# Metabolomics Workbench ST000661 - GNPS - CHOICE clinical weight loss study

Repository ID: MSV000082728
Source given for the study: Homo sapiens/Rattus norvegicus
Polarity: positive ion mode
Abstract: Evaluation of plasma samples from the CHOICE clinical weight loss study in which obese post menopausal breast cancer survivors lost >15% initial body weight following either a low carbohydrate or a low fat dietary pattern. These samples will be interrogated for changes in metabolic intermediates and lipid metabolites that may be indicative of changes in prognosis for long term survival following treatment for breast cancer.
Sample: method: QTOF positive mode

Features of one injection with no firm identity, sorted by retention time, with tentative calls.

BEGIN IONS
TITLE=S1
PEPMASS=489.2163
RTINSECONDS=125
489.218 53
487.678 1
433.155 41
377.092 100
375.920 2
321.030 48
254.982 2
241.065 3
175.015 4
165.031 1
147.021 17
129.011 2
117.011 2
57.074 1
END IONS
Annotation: Ion formula probably C23H39O7P2+. Another ion of the same compound would help confirm this.
Peak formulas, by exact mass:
  489.218 precursor
  433.155 C19H31O7P2+ loss of C4H8
  377.092 C15H23O7P2+
  321.030 C11H15O7P2+
  147.021 C5H8O3P+

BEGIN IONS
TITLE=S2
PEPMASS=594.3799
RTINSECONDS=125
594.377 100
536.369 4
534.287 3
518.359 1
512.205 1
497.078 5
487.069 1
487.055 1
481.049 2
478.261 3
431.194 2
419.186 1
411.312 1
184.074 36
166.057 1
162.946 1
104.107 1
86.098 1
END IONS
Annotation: Ion C29H57NO9P+, likely [M+H]+ of C29H56NO9P; structure open.
Peak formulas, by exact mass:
  594.377 precursor
  536.369 C27H55NO7P+ loss of C2H2O2
  184.074 C5H15NO4P+

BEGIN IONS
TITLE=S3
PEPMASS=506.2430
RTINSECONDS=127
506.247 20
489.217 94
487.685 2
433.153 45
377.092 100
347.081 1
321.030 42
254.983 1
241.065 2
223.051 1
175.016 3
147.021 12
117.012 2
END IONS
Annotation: Ion C23H42NO7P2+, likely [M+NH4]+ of C23H38O7P2; structure open.
Chance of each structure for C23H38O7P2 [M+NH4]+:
  CC(C)(C)c1cc(C(C)(C)C)c(OP2OCC3(CO2)COP(=O)(O)OC3)c(C(C)(C)C)c1 (in silico) (0.18)
  something else (0.82)
Peak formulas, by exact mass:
  506.247 precursor
  489.217 C23H39O7P2+ loss of NH3
  433.153 C19H31O7P2+ loss of C4H11N
  377.092 C15H23O7P2+
  321.030 C11H15O7P2+
  147.021 C5H8O3P+

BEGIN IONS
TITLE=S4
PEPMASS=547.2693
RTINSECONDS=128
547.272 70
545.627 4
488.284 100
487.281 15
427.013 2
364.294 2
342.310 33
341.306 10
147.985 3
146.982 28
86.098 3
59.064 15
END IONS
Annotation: Ion formula probably C25H45N2O7P2+. Another ion of the same compound would help confirm this.

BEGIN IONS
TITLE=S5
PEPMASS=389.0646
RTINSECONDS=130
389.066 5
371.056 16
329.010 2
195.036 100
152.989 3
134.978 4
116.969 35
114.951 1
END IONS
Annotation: The ion at 195.036 would be the monomer if this is a proton-bound dimer.

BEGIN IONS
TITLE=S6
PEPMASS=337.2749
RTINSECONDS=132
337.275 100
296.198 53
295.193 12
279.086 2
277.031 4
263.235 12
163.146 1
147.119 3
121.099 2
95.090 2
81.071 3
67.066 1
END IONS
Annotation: Ion formula probably C21H37O3+. Possibly formed in the source.

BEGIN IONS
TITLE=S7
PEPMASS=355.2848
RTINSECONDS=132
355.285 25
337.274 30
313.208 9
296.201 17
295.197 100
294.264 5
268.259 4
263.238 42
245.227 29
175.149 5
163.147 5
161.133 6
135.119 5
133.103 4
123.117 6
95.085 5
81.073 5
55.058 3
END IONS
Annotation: The ion is C21H39O4+. This scan alone may not settle the call.

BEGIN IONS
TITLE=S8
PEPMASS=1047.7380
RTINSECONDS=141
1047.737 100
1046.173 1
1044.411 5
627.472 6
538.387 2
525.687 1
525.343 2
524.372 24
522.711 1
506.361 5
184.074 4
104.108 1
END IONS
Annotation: The ion is C52H109N2O14P2+.

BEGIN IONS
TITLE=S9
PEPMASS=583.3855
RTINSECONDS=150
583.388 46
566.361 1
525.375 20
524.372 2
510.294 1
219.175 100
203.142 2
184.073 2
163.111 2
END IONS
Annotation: Ion formula probably C33H51N4O5+.
Chance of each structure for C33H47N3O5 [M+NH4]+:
  CC(C)(C)c1cc(Cn2c(=O)[nH]c(=O)n(Cc3cc(C(C)(C)C)c(O)c(C(C)(C)C)c3)c2=O)cc(C(C)(C)C)c1O (0.46)
  something else (0.54)
Peak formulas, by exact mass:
  583.388 precursor
  219.175 C15H23O+

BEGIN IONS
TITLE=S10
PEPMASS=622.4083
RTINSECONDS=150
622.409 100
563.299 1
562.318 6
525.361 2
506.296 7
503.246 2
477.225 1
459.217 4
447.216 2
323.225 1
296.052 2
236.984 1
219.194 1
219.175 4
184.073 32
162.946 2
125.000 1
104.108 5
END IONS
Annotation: Ion C31H61NO9P+, likely [M+H]+ of C31H60NO9P; structure open.
Peak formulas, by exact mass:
  622.409 precursor
  219.175 C15H23O+
  184.073 C5H15NO4P+
  104.108 C5H14NO+

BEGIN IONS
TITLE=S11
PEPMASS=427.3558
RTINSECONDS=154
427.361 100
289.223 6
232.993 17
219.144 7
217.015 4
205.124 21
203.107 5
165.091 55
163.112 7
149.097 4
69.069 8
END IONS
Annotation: Fragments with one fitting formula: 163.112 C11H15O+, 149.097 C10H13O+.

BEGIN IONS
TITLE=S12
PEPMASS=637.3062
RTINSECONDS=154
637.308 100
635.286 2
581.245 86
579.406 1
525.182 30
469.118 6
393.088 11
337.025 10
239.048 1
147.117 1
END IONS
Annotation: Ion formula probably C33H51O8P2+. Another ion of the same compound would help confirm this.
Peak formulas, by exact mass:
  637.308 precursor
  581.245 C29H43O8P2+ loss of C4H8
  525.182 C25H35O8P2+
  469.118 C21H27O8P2+
  393.088 C15H23O8P2+

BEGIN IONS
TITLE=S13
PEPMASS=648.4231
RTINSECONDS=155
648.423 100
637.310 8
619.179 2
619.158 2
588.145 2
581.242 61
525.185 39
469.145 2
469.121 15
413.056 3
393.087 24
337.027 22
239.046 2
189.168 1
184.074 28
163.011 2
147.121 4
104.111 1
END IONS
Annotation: Ion formula probably C33H63NO9P+. This scan alone may not settle the call.

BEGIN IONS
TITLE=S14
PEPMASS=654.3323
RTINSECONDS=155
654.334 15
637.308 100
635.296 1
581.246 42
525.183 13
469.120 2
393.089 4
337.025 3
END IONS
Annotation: [M+NH4]+ of C33H50O8P2; best candidate, uncertain: CC(C)(C)c1ccc(OP2(=O)OCC3(CO2)COP(=O)(Oc2ccc(C(C)(C)C)cc2C(C)(C)C)OC3)c(C(C)(C)C)c1.
Chance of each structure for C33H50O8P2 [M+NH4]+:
  CC(C)(C)c1ccc(OP2(=O)OCC3(CO2)COP(=O)(Oc2ccc(C(C)(C)C)cc2C(C)(C)C)OC3)c(C(C)(C)C)c1 (0.63)
  something else (0.37)
Peak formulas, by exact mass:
  654.334 precursor
  637.308 C33H51O8P2+ loss of NH3
  581.246 C29H43O8P2+ loss of C4H11N
  525.183 C25H35O8P2+

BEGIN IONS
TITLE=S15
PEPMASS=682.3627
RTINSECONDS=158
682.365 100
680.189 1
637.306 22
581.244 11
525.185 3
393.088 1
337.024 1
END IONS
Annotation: Mass differences fit C2H7N to 637.306. Tentative formulas, best first: C31H56NO15+ (94% of fragment height).

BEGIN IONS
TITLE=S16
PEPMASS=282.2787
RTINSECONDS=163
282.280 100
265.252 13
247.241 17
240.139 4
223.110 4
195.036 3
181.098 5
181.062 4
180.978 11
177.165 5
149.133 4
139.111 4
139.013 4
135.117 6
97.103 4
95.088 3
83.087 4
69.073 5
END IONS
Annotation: Ion formula probably C18H36NO+.

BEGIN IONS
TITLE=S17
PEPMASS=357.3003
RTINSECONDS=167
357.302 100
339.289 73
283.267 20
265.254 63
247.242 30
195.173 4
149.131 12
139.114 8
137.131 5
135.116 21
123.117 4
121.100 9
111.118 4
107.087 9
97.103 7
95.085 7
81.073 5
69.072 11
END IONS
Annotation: Ion C21H41O4+, likely [M+H]+ of C21H40O4; structure open. Likely class: Glycerolipids. This scan alone may not settle the call.
Peak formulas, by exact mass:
  357.302 precursor
  339.289 C21H39O3+ loss of H2O
  265.254 C18H33O+ loss of C3H8O3
  247.242 C18H31+
  123.117 C9H15+
  111.118 C8H15+
  107.087 C8H11+
  95.085 C7H11+

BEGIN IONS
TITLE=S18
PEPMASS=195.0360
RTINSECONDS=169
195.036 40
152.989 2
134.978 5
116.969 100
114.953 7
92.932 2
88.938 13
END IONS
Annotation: Reads as inorganic or metal-containing ion.

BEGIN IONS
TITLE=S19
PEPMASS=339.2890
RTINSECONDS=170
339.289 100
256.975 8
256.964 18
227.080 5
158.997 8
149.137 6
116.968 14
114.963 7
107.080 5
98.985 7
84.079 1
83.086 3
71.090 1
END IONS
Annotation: The ion is C21H39O3+. This scan alone may not settle the call.

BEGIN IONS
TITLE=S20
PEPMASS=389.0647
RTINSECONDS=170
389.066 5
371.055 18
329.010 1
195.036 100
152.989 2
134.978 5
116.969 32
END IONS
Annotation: The ion at 195.036 would be the monomer if this is a proton-bound dimer. Mass differences fit H2O to 371.055.

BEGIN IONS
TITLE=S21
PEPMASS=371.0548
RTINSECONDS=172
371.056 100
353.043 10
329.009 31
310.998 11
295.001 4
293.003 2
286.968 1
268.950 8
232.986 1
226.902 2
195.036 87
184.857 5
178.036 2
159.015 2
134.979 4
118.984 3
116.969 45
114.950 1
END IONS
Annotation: Reads as metal adduct ion.

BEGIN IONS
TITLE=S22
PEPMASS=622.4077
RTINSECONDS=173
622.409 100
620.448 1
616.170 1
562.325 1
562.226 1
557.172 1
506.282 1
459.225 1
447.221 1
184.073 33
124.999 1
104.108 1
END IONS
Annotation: The ion is C31H61NO9P+. Likely class: Glycerophospholipids. This scan alone may not settle the call.
Peak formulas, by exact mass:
  622.409 precursor
  184.073 C5H15NO4P+

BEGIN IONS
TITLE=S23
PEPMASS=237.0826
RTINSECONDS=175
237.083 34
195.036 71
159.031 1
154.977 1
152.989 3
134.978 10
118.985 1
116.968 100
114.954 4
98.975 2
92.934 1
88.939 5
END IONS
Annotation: Probably not a sample metabolite as such: calcium adduct ion, CaC8H21O3S+.

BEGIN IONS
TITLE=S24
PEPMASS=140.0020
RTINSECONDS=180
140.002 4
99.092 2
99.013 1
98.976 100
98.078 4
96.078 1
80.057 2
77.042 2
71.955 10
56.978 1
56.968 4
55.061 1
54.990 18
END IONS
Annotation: Reads as inorganic or metal-containing ion.

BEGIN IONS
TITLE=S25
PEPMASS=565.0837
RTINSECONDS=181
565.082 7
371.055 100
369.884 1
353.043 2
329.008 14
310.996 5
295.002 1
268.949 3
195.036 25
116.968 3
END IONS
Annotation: Tentative formulas, best first: C16H27N2O16P2+ (94% of fragment height); C27H22N2O8PS+ (96% of fragment height).
